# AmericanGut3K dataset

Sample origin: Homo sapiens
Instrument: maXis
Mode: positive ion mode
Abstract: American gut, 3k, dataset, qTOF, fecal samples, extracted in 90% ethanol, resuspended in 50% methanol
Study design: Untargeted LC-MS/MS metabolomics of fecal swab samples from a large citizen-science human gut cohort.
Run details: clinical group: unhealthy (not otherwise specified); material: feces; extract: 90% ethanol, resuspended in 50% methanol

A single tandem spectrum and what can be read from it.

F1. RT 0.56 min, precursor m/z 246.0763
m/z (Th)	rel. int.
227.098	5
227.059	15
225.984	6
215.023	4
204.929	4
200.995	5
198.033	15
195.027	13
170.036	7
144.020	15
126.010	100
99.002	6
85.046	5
Ranked ion formulas (unconfirmed): C13H12NO4+ 0.41.
